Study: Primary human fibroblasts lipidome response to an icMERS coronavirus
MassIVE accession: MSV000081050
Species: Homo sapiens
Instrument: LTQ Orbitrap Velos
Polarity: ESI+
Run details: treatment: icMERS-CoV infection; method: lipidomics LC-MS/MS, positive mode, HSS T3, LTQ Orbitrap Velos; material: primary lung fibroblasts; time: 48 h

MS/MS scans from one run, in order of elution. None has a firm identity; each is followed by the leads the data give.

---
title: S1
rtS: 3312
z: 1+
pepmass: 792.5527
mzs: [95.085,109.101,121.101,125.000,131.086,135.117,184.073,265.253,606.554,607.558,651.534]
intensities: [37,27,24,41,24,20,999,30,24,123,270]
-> Best ion formula, uncertain: C45H79NO8P+. Likely class: Glycerophospholipids.
Assigned peaks: 651.534 = C43H71O4+ | 184.073 = C5H15NO4P+ | 125.000 = C2H6O4P+

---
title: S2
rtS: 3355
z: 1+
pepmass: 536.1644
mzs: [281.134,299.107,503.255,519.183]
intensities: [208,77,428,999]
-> Reads as siloxane background ion. This scan alone may not settle the call.

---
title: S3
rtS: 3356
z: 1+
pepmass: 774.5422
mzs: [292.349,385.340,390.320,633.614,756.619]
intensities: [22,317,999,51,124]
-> The ion is C45H77NO7P+. This scan alone may not settle the call.

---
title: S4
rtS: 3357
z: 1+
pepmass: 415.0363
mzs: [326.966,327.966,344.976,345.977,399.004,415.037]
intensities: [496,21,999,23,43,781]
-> Reads as inorganic or metal-containing ion.

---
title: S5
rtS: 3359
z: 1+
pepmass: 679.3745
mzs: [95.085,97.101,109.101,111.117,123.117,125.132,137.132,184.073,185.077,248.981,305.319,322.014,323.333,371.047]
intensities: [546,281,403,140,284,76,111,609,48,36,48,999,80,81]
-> By mass alone: 137.132 C10H17+, 125.132 C9H17+, 123.117 C9H15+, 111.117 C8H15+, 109.101 C8H13+, 97.101 C7H13+, 95.085 C7H11+. Formula: undetermined. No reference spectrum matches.

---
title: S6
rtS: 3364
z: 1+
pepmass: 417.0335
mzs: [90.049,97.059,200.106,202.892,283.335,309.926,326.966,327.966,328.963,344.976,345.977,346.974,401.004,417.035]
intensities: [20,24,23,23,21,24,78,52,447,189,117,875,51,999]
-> Reads as inorganic or metal-containing ion.

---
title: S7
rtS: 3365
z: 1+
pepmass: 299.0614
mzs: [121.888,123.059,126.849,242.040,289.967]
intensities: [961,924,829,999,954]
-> Best ion formula, uncertain: C12H16N2O3PS+.

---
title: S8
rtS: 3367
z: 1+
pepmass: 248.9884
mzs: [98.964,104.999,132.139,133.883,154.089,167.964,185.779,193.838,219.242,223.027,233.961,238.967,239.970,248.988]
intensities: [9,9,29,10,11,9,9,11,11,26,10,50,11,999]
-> Reads as inorganic or metal-containing ion.

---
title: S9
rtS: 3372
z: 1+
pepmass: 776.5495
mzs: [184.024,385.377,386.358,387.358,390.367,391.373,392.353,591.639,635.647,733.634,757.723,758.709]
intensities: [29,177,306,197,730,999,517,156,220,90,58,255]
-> Best ion formula, uncertain: C45H77NO7P+. What was isolated is the M+2 isotope of that ion.

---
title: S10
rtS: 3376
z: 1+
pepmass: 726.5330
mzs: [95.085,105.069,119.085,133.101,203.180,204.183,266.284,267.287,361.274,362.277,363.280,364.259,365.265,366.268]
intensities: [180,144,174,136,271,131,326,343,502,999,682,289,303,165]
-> Best ion formula, uncertain: C41H75NO7P+. What was isolated is the M+2 isotope of that ion.

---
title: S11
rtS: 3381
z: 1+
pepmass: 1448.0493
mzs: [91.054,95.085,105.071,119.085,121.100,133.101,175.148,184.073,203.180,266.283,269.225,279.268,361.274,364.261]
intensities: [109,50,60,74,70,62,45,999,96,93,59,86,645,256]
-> A weak lead: PE O-36:5, C41H74NO7P, [2M+H]+. Another ion of the same compound would help confirm this.
Assigned peaks: 364.261 = C18H39NO4P+ | 361.274 = C23H37O3+ | 279.268 = C19H35O+ | 269.225 = C20H29+ | 266.283 = C18H36N+ | 203.180 = C15H23+ | 184.073 = C5H15NO4P+ | 175.148 = C13H19+ | 133.101 = C10H13+ | 119.085 = C9H11+ | 105.071 = C8H9+ | 95.085 = C7H11+ | 91.054 = C7H7+

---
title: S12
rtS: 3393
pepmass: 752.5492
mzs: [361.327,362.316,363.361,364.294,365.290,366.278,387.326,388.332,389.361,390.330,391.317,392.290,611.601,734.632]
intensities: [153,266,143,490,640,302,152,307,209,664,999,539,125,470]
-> Best ion formula, uncertain: C43H77NO7P+. What was isolated is the M+2 isotope of that ion.

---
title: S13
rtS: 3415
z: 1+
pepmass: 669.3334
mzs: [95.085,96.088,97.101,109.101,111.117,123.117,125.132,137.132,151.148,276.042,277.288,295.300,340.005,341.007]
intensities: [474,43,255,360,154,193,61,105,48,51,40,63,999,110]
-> By mass alone: 137.132 C10H17+, 125.132 C9H17+, 123.117 C9H15+, 111.117 C8H15+, 109.101 C8H13+, 97.101 C7H13+, 95.085 C7H11+. Formula: undetermined. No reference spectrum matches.

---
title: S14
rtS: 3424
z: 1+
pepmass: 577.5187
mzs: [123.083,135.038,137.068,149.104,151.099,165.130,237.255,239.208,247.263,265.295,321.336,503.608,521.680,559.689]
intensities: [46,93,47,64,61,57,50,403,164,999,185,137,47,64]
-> The ion is C37H69O4+. This scan alone may not settle the call.

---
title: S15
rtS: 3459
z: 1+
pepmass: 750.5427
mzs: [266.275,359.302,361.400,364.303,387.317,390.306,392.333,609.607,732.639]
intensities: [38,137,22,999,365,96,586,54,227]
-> The ion is C43H77NO7P+. This scan alone may not settle the call.

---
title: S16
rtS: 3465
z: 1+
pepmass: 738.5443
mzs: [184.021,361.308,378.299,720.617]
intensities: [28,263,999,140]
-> The ion is C42H77NO7P+. Likely class: Glycerophospholipids. This scan alone may not settle the call.
Assigned peaks: 378.299 = C23H40NO3+

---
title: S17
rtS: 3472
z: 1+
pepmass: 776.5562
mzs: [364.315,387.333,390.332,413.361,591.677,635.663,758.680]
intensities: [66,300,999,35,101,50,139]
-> The ion is C45H79NO7P+. This scan alone may not settle the call.

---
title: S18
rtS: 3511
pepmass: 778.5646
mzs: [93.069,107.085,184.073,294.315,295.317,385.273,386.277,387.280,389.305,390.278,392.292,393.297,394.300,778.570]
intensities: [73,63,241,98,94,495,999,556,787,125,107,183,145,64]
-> Best ion formula, uncertain: C45H79NO7P+. What was isolated is the M+2 isotope of that ion.

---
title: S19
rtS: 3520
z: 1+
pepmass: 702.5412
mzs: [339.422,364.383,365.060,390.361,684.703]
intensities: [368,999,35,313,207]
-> The ion is C39H77NO7P+. This scan alone may not settle the call. Some main peaks are unassigned, so the spectrum may be mixed.

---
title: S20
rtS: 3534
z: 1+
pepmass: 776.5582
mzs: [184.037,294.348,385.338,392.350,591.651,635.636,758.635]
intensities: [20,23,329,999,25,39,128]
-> The ion is C45H79NO7P+. This scan alone may not settle the call.

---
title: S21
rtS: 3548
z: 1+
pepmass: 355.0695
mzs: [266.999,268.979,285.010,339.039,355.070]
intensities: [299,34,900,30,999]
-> Reads as siloxane background ion.

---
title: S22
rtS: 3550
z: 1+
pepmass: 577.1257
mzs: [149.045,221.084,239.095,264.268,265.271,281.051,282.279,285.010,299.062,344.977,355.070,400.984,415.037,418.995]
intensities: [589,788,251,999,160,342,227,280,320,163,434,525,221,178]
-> Formula: undetermined. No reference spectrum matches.

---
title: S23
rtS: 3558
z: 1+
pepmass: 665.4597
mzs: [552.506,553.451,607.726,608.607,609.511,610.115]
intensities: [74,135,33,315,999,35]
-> Best ion formula, uncertain: C42H64O4P+. What was isolated is the M+2 isotope of that ion.

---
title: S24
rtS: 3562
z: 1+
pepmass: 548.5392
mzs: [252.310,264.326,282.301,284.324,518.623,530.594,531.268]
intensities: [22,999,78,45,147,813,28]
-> The ion is C36H70NO2+. This scan alone may not settle the call. Some main peaks are unassigned, so the spectrum may be mixed.

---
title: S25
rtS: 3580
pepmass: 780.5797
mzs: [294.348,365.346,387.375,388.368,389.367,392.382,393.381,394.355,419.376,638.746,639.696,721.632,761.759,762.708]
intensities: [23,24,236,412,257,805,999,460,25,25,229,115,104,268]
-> Best ion formula, uncertain: C45H81NO7P+. What was isolated is the M+2 isotope of that ion.

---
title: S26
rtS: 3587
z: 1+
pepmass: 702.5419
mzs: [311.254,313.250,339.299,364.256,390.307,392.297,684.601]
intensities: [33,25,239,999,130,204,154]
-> Best ion formula, uncertain: C39H77NO7P+. This scan alone may not settle the call.

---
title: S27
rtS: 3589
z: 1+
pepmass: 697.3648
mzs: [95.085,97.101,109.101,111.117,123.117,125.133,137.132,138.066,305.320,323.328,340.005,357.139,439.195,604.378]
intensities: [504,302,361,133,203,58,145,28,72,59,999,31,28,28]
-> By mass alone: 137.132 C10H17+, 125.133 C9H17+, 123.117 C9H15+, 111.117 C8H15+, 109.101 C8H13+, 97.101 C7H13+, 95.085 C7H11+. Formula: undetermined. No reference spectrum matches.

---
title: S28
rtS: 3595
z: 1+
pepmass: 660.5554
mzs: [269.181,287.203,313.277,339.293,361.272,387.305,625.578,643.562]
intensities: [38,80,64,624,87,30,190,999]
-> Best ion formula, uncertain: C41H74NO5+. Some main peaks are unassigned, so the spectrum may be mixed.

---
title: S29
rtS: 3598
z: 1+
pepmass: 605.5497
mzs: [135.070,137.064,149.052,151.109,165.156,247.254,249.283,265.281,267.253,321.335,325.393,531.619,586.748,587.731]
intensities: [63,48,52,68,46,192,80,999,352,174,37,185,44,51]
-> The ion is C39H73O4+. This scan alone may not settle the call.
